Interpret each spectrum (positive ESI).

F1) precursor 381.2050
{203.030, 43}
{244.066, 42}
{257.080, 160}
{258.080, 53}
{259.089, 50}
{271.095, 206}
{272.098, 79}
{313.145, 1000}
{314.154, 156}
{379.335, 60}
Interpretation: Tentative composition C24H29O4+. A better scan would help confirm this. (p = 0.76). Observed at 558 s.
Annotated peaks: 313.145: C19H21O4+ (C5H8 lost); 271.095: C16H15O4+ (C8H14 lost); 257.080: C15H13O4+ (C9H16 lost)
Chance of each structure for C24H28O4 [M+H]+: 0.14 Ponfolin, C=CC(C)(C)Oc1c2c(c(C(C)(C)C=C)c3oc(=O)ccc13)OC(C)(C)C=C2; 0.86 other

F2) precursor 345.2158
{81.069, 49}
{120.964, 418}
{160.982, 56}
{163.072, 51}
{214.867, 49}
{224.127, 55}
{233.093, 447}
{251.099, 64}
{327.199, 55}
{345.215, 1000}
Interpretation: Tentatively Bis(2-ethylhexyl) phosphate, CCCCC(CC)COP(=O)(O)OCC(CC)CCCC (C16H35O4P, [M+Na]+). Observed at 466 s.

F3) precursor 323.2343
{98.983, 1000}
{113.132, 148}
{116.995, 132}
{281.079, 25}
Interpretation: Tentatively Bis(2-ethylhexyl) phosphate, CCCCC(CC)COP(=O)(O)OCC(CC)CCCC (C16H35O4P, [M+H]+). Class: Organic phosphoric acids and derivatives. (p = 0.62). Observed at 464 s.
Annotated peaks: 113.132: C8H17+; 98.983: H4O4P+
Chance of each structure for C16H35O4P [M+H]+: 0.62 Bis(2-ethylhexyl) phosphate, CCCCC(CC)COP(=O)(O)OCC(CC)CCCC; 0.38 other

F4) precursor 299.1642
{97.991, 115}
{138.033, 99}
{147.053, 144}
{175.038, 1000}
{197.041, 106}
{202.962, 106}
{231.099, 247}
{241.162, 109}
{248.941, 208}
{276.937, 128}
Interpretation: The ion is C19H23O3+. Some main peaks are unassigned, so the spectrum may be mixed. Observed at 488 s.

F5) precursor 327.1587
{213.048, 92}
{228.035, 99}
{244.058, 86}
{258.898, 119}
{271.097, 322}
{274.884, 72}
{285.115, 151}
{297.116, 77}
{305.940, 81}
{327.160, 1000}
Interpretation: Tentative composition C20H23O4+. Observed at 457 s.

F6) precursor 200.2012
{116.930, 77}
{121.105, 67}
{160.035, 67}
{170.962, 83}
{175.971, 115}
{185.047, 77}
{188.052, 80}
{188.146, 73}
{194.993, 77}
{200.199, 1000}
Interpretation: Tentative composition C12H26NO+. A better scan would help confirm this. Observed at 496 s.

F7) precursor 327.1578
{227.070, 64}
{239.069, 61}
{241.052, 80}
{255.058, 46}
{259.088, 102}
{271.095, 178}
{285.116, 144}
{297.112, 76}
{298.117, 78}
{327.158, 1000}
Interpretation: Tentative composition C20H23O4+. Observed at 477 s.

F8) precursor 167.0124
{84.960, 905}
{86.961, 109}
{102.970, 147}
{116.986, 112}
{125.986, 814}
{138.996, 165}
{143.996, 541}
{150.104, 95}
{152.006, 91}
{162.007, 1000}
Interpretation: Likely inorganic or metal-containing ion. (p = 0.80). Observed at 517 s.

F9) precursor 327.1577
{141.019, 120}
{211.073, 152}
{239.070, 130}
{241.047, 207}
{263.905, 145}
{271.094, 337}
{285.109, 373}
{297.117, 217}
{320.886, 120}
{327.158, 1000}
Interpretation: Tentative composition C20H23O4+. Observed at 514 s.

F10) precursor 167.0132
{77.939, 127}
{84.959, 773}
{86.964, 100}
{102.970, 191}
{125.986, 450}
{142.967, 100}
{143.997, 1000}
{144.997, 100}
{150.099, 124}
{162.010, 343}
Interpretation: Likely inorganic or metal-containing ion. (p = 0.80). Observed at 482 s.

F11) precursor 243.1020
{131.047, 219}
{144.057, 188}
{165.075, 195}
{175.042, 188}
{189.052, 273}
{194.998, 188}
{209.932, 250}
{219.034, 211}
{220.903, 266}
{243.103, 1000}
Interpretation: The ion is C15H15O3+. A better scan would help confirm this. Observed at 554 s.

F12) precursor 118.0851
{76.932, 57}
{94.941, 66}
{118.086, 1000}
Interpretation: Tentative composition C5H12NO2+. A better scan would help confirm this. Observed at 503 s.

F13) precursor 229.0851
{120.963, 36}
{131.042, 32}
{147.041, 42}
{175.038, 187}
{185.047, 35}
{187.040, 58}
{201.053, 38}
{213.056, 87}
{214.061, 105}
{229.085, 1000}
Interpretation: Tentative composition C14H13O3+. (p = 0.90). Observed at 544 s.
Annotated peaks: 229.085: precursor; 213.056: C13H9O3+ (CH4 lost); 201.053: C12H9O3+ (C2H4 lost); 187.040: C11H7O3+ (C3H6 lost); 175.038: C10H7O3+ (C4H6 lost)
Chance of each structure: 0.10 angenomalin, C=C(C)C1Cc2c(ccc3ccc(=O)oc23)O1 as [M+H]+; 0.06 Marmesin, CC(C)(O)C1Cc2cc3ccc(=O)oc3cc2O1 as [M+H-H2O]+; 0.04 Seselin, CC1(C)C=Cc2c(ccc3ccc(=O)oc23)O1 as [M+H]+; 0.80 other

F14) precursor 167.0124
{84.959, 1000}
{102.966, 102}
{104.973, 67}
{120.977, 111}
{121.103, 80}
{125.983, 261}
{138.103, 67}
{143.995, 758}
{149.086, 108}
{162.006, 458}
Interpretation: Likely inorganic or metal-containing ion. (p = 0.80). Observed at 551 s.

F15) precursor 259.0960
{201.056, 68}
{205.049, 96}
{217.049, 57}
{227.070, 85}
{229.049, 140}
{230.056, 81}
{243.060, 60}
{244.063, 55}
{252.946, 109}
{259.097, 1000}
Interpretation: The ion is C15H15O4+. Observed at 532 s.

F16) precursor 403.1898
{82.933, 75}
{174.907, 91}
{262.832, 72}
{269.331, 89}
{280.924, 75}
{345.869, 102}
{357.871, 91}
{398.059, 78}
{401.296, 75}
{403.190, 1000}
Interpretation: Tentative composition C24H28NaO4+. Another ion of the same compound would help confirm this. Observed at 530 s.

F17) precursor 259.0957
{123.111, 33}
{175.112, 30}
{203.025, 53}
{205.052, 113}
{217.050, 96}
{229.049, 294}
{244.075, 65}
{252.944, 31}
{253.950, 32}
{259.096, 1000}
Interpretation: C15H15O4+; most likely C15H14O4 as [M+H]+. No structure assigned. (p = 0.72). Observed at 500 s.
Annotated peaks: 259.096: precursor; 229.049: C13H9O4+ (C2H6 lost); 217.050: C12H9O4+ (C3H6 lost); 175.112: C12H15O+ (C3O3 lost)
Chance of each structure for C15H14O4 [M+H]+: 0.10 5-Methoxyseselin, COc1cc2c(c3oc(=O)ccc13)C=CC(C)(C)O2; 0.05 Ptaeroxylin, CC1=CCc2c(cc3oc(C)cc(=O)c3c2O)OC1; 0.04 Alloxanthoxyletin, COc1cc2oc(=O)ccc2c2c1C=CC(C)(C)O2; 0.81 other

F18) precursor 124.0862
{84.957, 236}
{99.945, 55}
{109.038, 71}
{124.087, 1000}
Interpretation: Tentative composition C6H10N3+. A better scan would help confirm this. Observed at 535 s.

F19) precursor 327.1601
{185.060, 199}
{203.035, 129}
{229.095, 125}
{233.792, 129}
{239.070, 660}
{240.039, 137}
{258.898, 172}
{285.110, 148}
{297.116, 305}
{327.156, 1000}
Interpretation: Tentative composition C20H23O4+. Observed at 545 s.

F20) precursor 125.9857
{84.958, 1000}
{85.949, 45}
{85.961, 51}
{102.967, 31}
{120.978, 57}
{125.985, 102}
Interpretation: Reads as calcium adduct ion (CaC3H4NO2+). (p = 0.89). Observed at 468 s.

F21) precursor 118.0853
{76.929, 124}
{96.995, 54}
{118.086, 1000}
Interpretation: The ion is C5H12NO2+. A better scan would help confirm this. Observed at 558 s.

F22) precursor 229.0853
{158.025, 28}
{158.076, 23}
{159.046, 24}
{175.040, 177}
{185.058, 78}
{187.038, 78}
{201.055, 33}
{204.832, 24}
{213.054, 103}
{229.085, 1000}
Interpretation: Tentative composition C14H13O3+. (p = 0.87). Observed at 522 s.
Annotated peaks: 229.085: precursor; 213.054: C13H9O3+ (CH4 lost); 201.055: C12H9O3+ (C2H4 lost); 187.038: C11H7O3+ (C3H6 lost); 175.040: C10H7O3+ (C4H6 lost)
Chance of each structure: 0.25 Marmesin, CC(C)(O)C1Cc2cc3ccc(=O)oc3cc2O1 as [M+H-H2O]+; 0.05 2-prop-1-en-2-yl-2,3-dihydrofuro[2,3-g]chromen-6-one, C=C(C)C1Cc2cc3oc(=O)ccc3cc2O1 as [M+H]+; 0.70 other

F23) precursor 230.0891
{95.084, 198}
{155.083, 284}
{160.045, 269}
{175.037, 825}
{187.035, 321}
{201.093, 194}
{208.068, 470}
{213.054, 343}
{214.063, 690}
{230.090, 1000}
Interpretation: Tentative composition C14H13O3+. What was isolated is the M+1 isotope of that ion. Observed at 538 s.

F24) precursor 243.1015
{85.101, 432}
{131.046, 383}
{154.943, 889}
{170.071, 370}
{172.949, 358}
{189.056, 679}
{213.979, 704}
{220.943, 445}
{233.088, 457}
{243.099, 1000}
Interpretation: The ion is C15H15O3+. A better scan would help confirm this. Observed at 472 s.

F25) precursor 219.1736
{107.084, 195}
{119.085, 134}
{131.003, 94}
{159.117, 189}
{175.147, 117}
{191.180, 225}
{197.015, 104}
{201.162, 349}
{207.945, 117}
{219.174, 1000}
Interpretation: The ion is C15H23O+. Observed at 488 s.

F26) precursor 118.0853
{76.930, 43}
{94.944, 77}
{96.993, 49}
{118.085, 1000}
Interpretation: Tentative composition C5H12NO2+. A better scan would help confirm this. Observed at 526 s.

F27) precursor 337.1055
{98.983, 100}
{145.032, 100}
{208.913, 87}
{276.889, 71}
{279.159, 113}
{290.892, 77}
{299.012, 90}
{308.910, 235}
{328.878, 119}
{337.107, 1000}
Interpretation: Tentative composition C18H18NaO5+. Another ion of the same compound would help confirm this. Observed at 474 s.

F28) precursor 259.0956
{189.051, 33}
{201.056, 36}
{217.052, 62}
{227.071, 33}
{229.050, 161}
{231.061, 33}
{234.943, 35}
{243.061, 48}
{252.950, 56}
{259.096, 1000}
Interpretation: Tentative composition C15H15O4+. Observed at 469 s.

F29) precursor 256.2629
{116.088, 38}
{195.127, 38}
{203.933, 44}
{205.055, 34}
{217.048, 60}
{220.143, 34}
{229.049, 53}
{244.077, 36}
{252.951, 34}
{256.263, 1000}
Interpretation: Tentative composition C16H34NO+. A better scan would help confirm this. Observed at 546 s.

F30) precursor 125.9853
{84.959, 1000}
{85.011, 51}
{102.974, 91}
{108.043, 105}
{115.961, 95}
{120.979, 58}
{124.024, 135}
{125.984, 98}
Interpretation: Reads as calcium adduct ion (CaC3H4NO2+). (p = 0.65). Observed at 502 s.

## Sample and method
Organism: Citrus sinensis
Acquired on: maXis 4G
Preparation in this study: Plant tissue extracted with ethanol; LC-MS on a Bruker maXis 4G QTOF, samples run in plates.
Sample: genotype: rootstock: Swingle; material: Leaf; strain: Hamlin; hlb disease rating: 3; health: Sick
Project: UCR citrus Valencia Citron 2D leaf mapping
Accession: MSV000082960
